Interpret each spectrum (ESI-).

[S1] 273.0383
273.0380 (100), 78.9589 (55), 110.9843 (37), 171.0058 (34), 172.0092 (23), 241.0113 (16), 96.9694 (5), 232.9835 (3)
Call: Best ion formula, uncertain: C7H14O9P-. The spectrum may be mixed. Retention 9.4 min. Energy setting: 30.
Candidates for C7H15O9P [M-H]-, with the chance of each: COP(=O)(O)OC1C(O)C(O)C(O)C(O)C1O 47% | COP(=O)(O)OC1OC(CO)C(O)C(O)C1O 6% | not listed 47%
Peak formulas, by exact mass: 273.0380 = C7H14O9P- precursor | 241.0113 = C6H10O8P- | 171.0058 = C3H8O6P- | 110.9843 = CH4O4P- | 96.9694 = H2O4P- | 78.9589 = O3P-

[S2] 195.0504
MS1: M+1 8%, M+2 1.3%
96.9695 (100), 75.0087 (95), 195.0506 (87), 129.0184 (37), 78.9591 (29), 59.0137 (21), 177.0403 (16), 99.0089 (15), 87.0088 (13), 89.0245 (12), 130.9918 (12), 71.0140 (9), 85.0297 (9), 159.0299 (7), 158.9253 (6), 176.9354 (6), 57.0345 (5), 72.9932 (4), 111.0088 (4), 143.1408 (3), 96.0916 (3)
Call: [M-H]- of C6H12O7; probably Gluconic acid, O=C(O)C(O)C(O)C(O)C(O)CO or a near isomer. Class: Organooxygen compounds. Retention 9.4 min. Energy setting: 30.
Candidates for C6H12O7 [M-H]-, with the chance of each: Gluconic acid, O=C(O)C(O)C(O)C(O)C(O)CO 89% | not listed 11%
Peak formulas, by exact mass: 195.0506 = C6H11O7- precursor | 177.0403 = C6H9O6- | 159.0299 = C6H7O5- | 129.0184 = C5H5O4- | 99.0089 = C4H3O3- | 89.0245 = C3H5O3- | 87.0088 = C3H3O3- | 85.0297 = C4H5O2- | 75.0087 = C2H3O3- | 72.9932 = C2HO3- | 71.0140 = C3H3O2- | 59.0137 = C2H3O2- | 57.0345 = C3H5O-

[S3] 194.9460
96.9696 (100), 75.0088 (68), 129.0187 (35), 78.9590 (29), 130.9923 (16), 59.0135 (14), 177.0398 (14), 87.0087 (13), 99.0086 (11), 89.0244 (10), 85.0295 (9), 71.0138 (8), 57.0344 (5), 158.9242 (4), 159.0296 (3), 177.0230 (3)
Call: Probably not a sample metabolite as such: salt cluster ion, C2H5O6PK-. The spectrum may be mixed. Retention 9.4 min. Energy setting: 30.

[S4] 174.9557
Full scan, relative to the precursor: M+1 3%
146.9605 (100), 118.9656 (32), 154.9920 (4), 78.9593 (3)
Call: Likely inorganic or metal-containing ion. Retention 9.4 min. Energy setting: 30.

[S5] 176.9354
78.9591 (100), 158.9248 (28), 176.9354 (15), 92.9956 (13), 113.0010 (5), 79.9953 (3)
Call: Likely inorganic or metal-containing ion. Retention 9.4 min. Energy setting: 30.

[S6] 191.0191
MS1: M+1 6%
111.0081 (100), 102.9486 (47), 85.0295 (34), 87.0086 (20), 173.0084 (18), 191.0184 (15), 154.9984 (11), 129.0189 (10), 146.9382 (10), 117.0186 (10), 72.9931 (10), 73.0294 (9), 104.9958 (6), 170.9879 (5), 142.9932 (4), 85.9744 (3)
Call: [M-H]- of C6H8O7, probably Citric acid, O=C(O)CC(O)(CC(=O)O)C(=O)O. Class: Carboxylic acids and derivatives. Retention 9.5 min. Energy setting: 30.
Candidates for C6H8O7 [M-H]-, with the chance of each: Citric acid, O=C(O)CC(O)(CC(=O)O)C(=O)O 88% | not listed 12%
Peak formulas, by exact mass: 191.0184 = C6H7O7- precursor | 173.0084 = C6H5O6- | 129.0189 = C5H5O4- | 117.0186 = C4H5O4- | 111.0081 = C5H3O3- | 87.0086 = C3H3O3- | 85.0295 = C4H5O2- | 73.0294 = C3H5O2- | 72.9931 = C2HO3-

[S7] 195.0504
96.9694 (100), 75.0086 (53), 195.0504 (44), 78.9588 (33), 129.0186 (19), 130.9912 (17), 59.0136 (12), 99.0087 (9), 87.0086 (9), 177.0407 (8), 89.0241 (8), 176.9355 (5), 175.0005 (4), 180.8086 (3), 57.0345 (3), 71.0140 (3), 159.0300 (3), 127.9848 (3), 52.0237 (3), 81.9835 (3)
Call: [M-H]- of C6H12O7; probably Gluconic acid, O=C(O)C(O)C(O)C(O)C(O)CO or a near isomer. Some main peaks are unassigned, so the spectrum may be mixed. The spectrum may be mixed. Retention 9.5 min. Energy setting: 30.

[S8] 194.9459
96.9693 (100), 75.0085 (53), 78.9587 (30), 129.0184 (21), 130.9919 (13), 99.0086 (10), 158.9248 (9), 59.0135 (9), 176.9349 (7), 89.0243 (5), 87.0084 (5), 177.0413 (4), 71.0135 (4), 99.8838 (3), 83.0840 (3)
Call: Probably not a sample metabolite as such: salt cluster ion, C2H5O6PK-. The spectrum may be mixed. Retention 9.5 min. Energy setting: 30.

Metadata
Acquired on: Thermo Q Exactive HF hybrid Orbitrap
Run type: pooled QC
Run details: chromatography: HILIC; XBridge BEH Amide (100 x 2.1mm,2.5um); material: HEK cells
Title: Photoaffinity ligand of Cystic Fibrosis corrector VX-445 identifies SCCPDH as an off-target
